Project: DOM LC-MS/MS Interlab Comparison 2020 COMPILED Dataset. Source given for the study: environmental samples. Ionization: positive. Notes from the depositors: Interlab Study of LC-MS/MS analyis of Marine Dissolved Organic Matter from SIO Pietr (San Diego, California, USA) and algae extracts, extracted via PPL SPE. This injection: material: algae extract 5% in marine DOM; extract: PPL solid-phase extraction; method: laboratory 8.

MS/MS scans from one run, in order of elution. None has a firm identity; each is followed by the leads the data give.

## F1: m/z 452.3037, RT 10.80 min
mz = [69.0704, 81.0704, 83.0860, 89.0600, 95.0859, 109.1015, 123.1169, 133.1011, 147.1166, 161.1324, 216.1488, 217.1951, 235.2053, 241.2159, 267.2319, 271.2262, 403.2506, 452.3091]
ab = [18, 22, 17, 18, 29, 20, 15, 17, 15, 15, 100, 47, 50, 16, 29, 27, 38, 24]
assignment = ["C5H9+", "C6H9+", "C6H11+", "", "C7H11+", "C8H13+", "C9H15+", "C10H13+", "C11H15+", "C12H17+", "", "C16H25+", "C16H27O+", "C15H29O2+", "C17H31O2+ (loss of C5H15NO4S)", "", "", "C22H46NO6S+ precursor"]
-> C22H46NO6S+; most likely C22H42O6S as [M+NH4]+. No structure assigned. (p = 0.84)

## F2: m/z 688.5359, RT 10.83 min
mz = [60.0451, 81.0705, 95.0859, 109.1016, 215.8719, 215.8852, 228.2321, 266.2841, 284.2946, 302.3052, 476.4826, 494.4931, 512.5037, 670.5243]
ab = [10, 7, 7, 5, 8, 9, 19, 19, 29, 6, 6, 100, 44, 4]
assignment = ["C2H6NO+", "C6H9+", "C7H11+", "C8H13+", "", "", "C14H30NO+", "C18H36N+", "C18H38NO+", "C18H40NO2+", "C32H62NO+", "C32H64NO2+ (loss of C6H10O7)", "C32H66NO3+ (loss of C6H8O6)", ""]
-> Likely alpha-glucuronyl ceramide, CCCCCCCCCCCCCCCC(O)C(COC1OC(C(=O)O)C(O)C(O)C1O)NC(=O)CCCCCCCCCCCCC or a close isomer (C38H73NO9, [M+H]+). Likely class: Sphingolipids. (p = 0.75).
Chance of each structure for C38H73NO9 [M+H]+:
alpha-glucuronyl ceramide, CCCCCCCCCCCCCCCC(O)C(COC1OC(C(=O)O)C(O)C(O)C1O)NC(=O)CCCCCCCCCCCCC 75%
something else 25%

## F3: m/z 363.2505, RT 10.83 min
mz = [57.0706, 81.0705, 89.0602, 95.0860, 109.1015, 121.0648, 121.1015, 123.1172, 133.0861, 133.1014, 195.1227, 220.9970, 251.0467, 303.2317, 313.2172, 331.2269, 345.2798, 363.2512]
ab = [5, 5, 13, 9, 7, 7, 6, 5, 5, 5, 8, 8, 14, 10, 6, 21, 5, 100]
assignment = ["C4H9+", "C6H9+", "", "C7H11+", "C8H13+", "C8H9O+", "C9H13+", "C9H15+", "", "C10H13+", "", "", "", "C20H31O2+ (loss of H5NaO2)", "", "", "", "C20H36NaO4+ precursor"]
-> C20H36NaO4+; most likely C20H36O4 as [M+Na]+. No structure assigned. This ion alone may not settle the call. (p = 0.80)
